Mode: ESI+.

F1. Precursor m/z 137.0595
w (up to 5%): m/z 55.0546 [C4H7+ loss of C4H2O2] 55.9348 81.0335 [C5H5O+ loss of C3H4O] 85.9355 95.0133 [C5H3O2+ loss of C3H6] 102.9664 117.0697 125.0181
m (5 to 25%): m/z 56.9652 69.0703 79.0543 [C6H7+ loss of C2H2O2] 95.0490 [C6H7O+ loss of C2H2O] 107.0852 114.9710 119.0492 [C8H7O+ loss of H2O] 119.0854 122.0359 [C7H6O2+•] 127.0754 128.9506
s (over 25%): m/z 55.0183 [C3H3O+ loss of C5H6O] 67.0546 [C5H7+ loss of C3H2O2] 81.0700 [C6H9+ loss of C2O2] 91.0542 [C7H7+ loss of CH2O2] 93.0699 [C7H9+ loss of CO2] 95.0855 109.0648 [C7H9O+ loss of CO] 109.1011 137.0595 [precursor]
ID: C8H9O2+; most likely C8H8O2 as [M+H]+. No structure assigned. Estimated probability 0.78. Eluted at 75 s.
Chance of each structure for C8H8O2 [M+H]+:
- Phenylacetic acid, O=C(O)Cc1ccccc1: 7%
- 4-Hydroxyphenylacetaldehyde, O=CCc1ccc(O)cc1: 4%
- not listed: 89%

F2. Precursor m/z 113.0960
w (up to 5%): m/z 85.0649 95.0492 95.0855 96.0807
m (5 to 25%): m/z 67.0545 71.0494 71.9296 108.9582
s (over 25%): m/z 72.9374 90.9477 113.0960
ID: Tentative composition C7H13O+. Much of the strong signal is not assigned to this ion. Eluted at 63 s.

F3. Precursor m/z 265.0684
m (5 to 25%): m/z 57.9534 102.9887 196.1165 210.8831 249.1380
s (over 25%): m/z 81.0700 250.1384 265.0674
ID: Ion formula C11H14NaO6+; adduct and structure open. Another ion of the same compound would help confirm this. Eluted at 63 s.

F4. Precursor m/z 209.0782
w (up to 5%): m/z 107.0855 [C8H11+] 109.0647 [C7H9O+] 119.0846 121.1009 135.0800 [C9H11O+ loss of H3NaO3] 167.1061 173.0966 173.1322 191.0699
m (5 to 25%): m/z 55.0184 [C3H3O+] 69.0338 [C4H5O+] 71.0495 [C4H7O+] 81.0698 [C6H9+] 85.0648 [C5H9O+] 93.0702 [C7H9+] 95.0858 [C7H11+] 99.0442 [C5H7O2+] 121.0647 [C8H9O+ loss of CH5NaO3] 123.0804 [C8H11O+ loss of CH3NaO3] 125.0598 [C7H9O2+ loss of C2H5NaO2] 149.0959 151.0755 [C9H11O2+ loss of H3NaO2] 177.0545 203.9386
s (over 25%): m/z 151.1117 209.0784 [precursor]
ID: Tentative composition C9H14NaO4+. A better scan would help confirm this. Estimated probability 0.76. Eluted at 62 s.

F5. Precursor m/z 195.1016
w (up to 5%): m/z 56.9654 58.0656 79.0544 [C6H7+] 84.9600 91.0541 [C7H7+] 95.8762 107.0493 [C7H7O+ loss of C4H8O2] 109.1012 [C8H13+ loss of C3H2O3] 121.0645 [C8H9O+ loss of C3H6O2] 128.8388 151.1121 [C10H15O+ loss of CO2] 159.0801 [C11H11O+ loss of 2 H2O] 180.0419
m (5 to 25%): m/z 93.0699 [C7H9+] 105.0699 [C8H9+ loss of C3H6O3] 121.1010 133.1012 [C10H13+ loss of CH2O3] 135.0440 [C8H7O2+ loss of C3H8O] 136.0473 137.0960 [C9H13O+ loss of C2H2O2] 153.0912 [C9H13O2+ loss of C2H2O] 154.1227
s (over 25%): m/z 107.0854 [C8H11+ loss of C3H4O3] 131.0854 [C10H11+ loss of CH2O2 + H2O] 135.0804 [C9H11O+ loss of C2H4O2] 149.0960 [C10H13O+ loss of CH2O2] 177.0909 [C11H13O2+ loss of H2O] 195.1012 [precursor]
ID: C11H15O3+; most likely C11H14O3 as [M+H]+. No structure assigned. Estimated probability 0.88. Eluted at 65 s.
Chance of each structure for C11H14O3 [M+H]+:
- Galiellalactone, CC1C=C2C(=O)OC3CCC(C1)C23O: 19%
- Dehydrololiolide, (R)-, CC1(C)CC(=O)CC2(C)OC(=O)C=C12: 6%
- 4a,5-dimethyl-4,5,6,7-tetrahydroisochromene-1,3-dione, CC1CCC=C2C(=O)OC(=O)CC21C: 4%
- 8-methyl-2-oxatricyclo[6.3.0.01,5]undecane-3,9-dione, CC12CCC3CC(=O)OC31CCC2=O: 3%
- not listed: 68%

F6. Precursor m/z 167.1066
m (5 to 25%): m/z 55.0183 [C3H3O+] 56.9652 67.0547 [C5H7+] 84.9597 91.0543 [C7H7+ loss of C3H8O2] 95.0493 [C6H7O+ loss of C4H8O] 95.0855 [C7H11+ loss of C3H4O2] 97.0282 [C5H5O2+ loss of C5H10] 97.1011 [C7H13+ loss of C3H2O2] 107.0491 [C7H7O+ loss of C3H8O] 111.0804 [C7H11O+ loss of C3H4O] 123.0803 [C8H11O+ loss of C2H4O] 131.0851 [C10H11+ loss of 2 H2O] 139.0752 [C8H11O2+ loss of C2H4] 149.0235
s (over 25%): m/z 79.0544 [C6H7+ loss of C4H8O2] 81.0700 [C6H9+ loss of C4H6O2] 93.0698 [C7H9+ loss of C3H6O2] 97.0648 [C6H9O+ loss of C4H6O] 107.0855 [C8H11+ loss of C2H4O2] 109.0648 [C7H9O+ loss of C3H6O] 121.0646 [C8H9O+ loss of C2H6O] 121.1012 125.0596 [C7H9O2+ loss of C3H6] 125.0959 [C8H13O+ loss of C2H2O] 149.0597 149.0961 [C10H13O+ loss of H2O] 167.1065 [precursor]
ID: Ion formula C10H15O2+; adduct and structure open. May be an in-source fragment. Estimated probability 1.00. Eluted at 61 s.

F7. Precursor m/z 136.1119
w (up to 5%): m/z 54.9422 95.0489 107.9500 108.0805 [C7H10N+ loss of C2H4] 109.0279 109.1012 [C8H13+ loss of HCN]
m (5 to 25%): m/z 55.9348 56.9652 67.0544 [C5H7+ loss of C4H7N] 72.9374 79.0547 [C6H7+ loss of C3H7N] 80.0495 [C5H6N+ loss of C4H8] 81.0699 [C6H9+ loss of C3H5N] 90.9474 93.0700 [C7H9+ loss of C2H5N] 95.0857 [C7H11+ loss of C2H3N] 109.0647 119.0854 [C9H11+ loss of NH3] 125.9612
s (over 25%): m/z 55.0183 91.0542 [C7H7+ loss of C2H7N] 136.1120 [precursor]
ID: Ion formula C9H14N+; adduct and structure open. Estimated probability 0.98. Eluted at 60 s.

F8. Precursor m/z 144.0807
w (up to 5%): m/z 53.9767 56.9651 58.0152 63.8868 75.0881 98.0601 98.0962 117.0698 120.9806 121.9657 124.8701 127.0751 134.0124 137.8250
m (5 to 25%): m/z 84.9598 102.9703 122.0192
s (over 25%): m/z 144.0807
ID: Ion formula C10H10N+; adduct and structure open. A better scan would help confirm this. Eluted at 72 s.

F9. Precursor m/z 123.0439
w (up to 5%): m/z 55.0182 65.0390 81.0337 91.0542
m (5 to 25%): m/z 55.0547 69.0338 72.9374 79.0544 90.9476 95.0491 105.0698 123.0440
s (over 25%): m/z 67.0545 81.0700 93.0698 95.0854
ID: C7H7O2+; most likely C7H6O2 as [M+H]+. No structure assigned. Eluted at 73 s.

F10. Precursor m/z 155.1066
m (5 to 25%): m/z 55.0183 [C3H3O+] 56.0217 67.0546 [C5H7+ loss of C4H8O2] 71.0494 [C4H7O+ loss of C5H8O] 72.9374 73.0287 [C3H5O2+ loss of C6H10] 90.9477 91.0542 [C7H7+ loss of C2H8O2] 92.0573 93.0698 [C7H9+ loss of C2H6O2] 95.0491 [C6H7O+ loss of C3H8O] 96.0888 97.0648 [C6H9O+ loss of C3H6O] 99.0440 [C5H7O2+ loss of C4H8] 109.0648 [C7H9O+ loss of C2H6O] 109.1011 [C8H13+ loss of CH2O2] 110.1042 120.0887 123.0440 131.9742 137.1153 140.0468
s (over 25%): m/z 95.0854 [C7H11+ loss of C2H4O2] 113.9636 119.0855 [C9H11+ loss of 2 H2O] 137.0961 [C9H13O+ loss of H2O] 138.0993 155.1073 [precursor]
ID: Ion formula C9H15O2+; adduct and structure open. Estimated probability 1.00. Eluted at 58 s.
Chance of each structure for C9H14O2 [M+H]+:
- Octahydrocoumarin, trans-(-)-, O=C1CCC2CCCCC2O1: 25%
- 5-pentyl-3H-furan-2-one, CCCCCC1=CCC(=O)O1: 13%
- 5-pent-4-enyloxolan-2-one, C=CCCCC1CCC(=O)O1: 11%
- not listed: 51%

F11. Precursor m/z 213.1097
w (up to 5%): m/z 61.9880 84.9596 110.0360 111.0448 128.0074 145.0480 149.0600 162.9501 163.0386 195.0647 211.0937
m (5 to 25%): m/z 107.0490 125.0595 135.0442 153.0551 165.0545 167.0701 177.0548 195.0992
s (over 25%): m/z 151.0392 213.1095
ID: Tentative composition C9H18NaO4+. This spectrum alone may not be enough to confirm it. Eluted at 59 s.

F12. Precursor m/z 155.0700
m (5 to 25%): m/z 55.0183 [C3H3O+] 56.0217 67.0546 [C5H7+ loss of C3H4O3] 71.0495 [C4H7O+ loss of C4H4O2] 72.9373 73.0287 [C3H5O2+ loss of C5H6O] 81.0700 [C6H9+ loss of C2H2O3] 85.0650 [C5H9O+ loss of C3H2O2] 91.0542 [C7H7+ loss of CH2O2 + H2O] 93.0699 [C7H9+ loss of CH2O3] 95.0490 [C6H7O+ loss of C2H4O2] 109.0647 [C7H9O+ loss of CH2O2] 110.1043 111.0440 [C6H7O2+ loss of C2H4O] 120.0888 123.0439 [C7H7O2+ loss of CH4O] 131.9741 137.1152 140.0466 [C7H8O3+•] 155.0704 [precursor]
s (over 25%): m/z 95.0855 97.0648 [C6H9O+ loss of C2H2O2] 99.0440 [C5H7O2+ loss of C3H4O] 109.1012 113.9636 119.0854 137.0960 138.0993
ID: Tentative composition C8H11O3+. Estimated probability 0.84. Eluted at 69 s.
Chance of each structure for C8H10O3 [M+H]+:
- hexahydrophthalic anhydride, O=C1OC(=O)C2CCCCC12: 7%
- O=C1OCC2CC3OC3CC12: 3%
- not listed: 90%

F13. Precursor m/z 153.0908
m (5 to 25%): m/z 56.9652 65.0389 [C5H5+ loss of C4H8O2] 67.0546 [C5H7+ loss of C4H6O2] 69.0337 [C4H5O+ loss of C5H8O] 70.9423 81.0700 [C6H9+ loss of C3H4O2] 91.0542 [C7H7+ loss of C2H6O2] 95.0855 [C7H11+ loss of C2H2O2] 97.0647 [C6H9O+ loss of C3H4O] 107.0489 [C7H7O+ loss of C2H6O] 109.1013 [C8H13+ loss of CO2] 111.9681 125.0596 [C7H9O2+ loss of C2H4] 125.0961 [C8H13O+ loss of CO] 129.9792 136.1118
s (over 25%): m/z 55.0183 [C3H3O+ loss of C6H10O] 79.0544 [C6H7+ loss of C3H6O2] 93.0699 [C7H9+ loss of C2H4O2] 95.0491 [C6H7O+ loss of C3H6O] 107.0854 [C8H11+ loss of CH2O2] 109.0648 [C7H9O+ loss of C2H4O] 111.0442 [C6H7O2+ loss of C3H6] 111.0803 [C7H11O+ loss of C2H2O] 119.0855 135.0804 [C9H11O+ loss of H2O] 137.0961 153.0909 [precursor]
ID: Ion formula C9H13O2+; adduct and structure open. Estimated probability 1.00. Eluted at 69 s.

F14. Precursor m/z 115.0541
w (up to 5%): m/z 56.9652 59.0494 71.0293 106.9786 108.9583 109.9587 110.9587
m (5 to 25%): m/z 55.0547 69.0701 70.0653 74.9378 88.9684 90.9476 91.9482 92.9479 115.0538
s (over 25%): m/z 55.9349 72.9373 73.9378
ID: Reads as inorganic or metal-containing ion. Estimated probability 0.80. Eluted at 66 s.

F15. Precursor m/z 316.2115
w (up to 5%): m/z 57.0704 81.0701 83.0854 95.0860 97.0280 144.0653 250.1413 260.1497 280.1544
m (5 to 25%): m/z 84.0809 [C5H10N+] 85.0648 [C5H9O+] 99.0439 [C5H7O2+] 102.0915 [C5H12NO+] 115.0389 [C5H7O3+] 123.1167 [C9H15+] 154.1229 [C9H16NO+] 166.1225 [C10H16NO+] 196.1336 [C11H18NO2+] 262.1439 298.1645
s (over 25%): m/z 159.0651 [C7H11O4+] 176.0916 [C7H14NO4+] 216.1230 [C10H18NO4+] 316.2118 [precursor]
ID: Tentatively COC(=O)CCC(=O)OCCN1C(C)(C)CC(O)CC1(C)C (C16H29NO5, [M+H]+). Estimated probability 0.63. Eluted at 67 s.
Chance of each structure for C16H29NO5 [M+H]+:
- COC(=O)CCC(=O)OCCN1C(C)(C)CC(O)CC1(C)C: 63%
- C=C(CC(=O)OC)OOCCN1C(C)(C)CC(O)CC1(C)C: 6%
- COC(=O)CCC(=O)OCCN1C(C)(C)CCC(O)C1(C)C: 3%
- not listed: 28%

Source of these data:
Source given for the study: environmental samples
Mass spectrometer: Q Exactive
Sample: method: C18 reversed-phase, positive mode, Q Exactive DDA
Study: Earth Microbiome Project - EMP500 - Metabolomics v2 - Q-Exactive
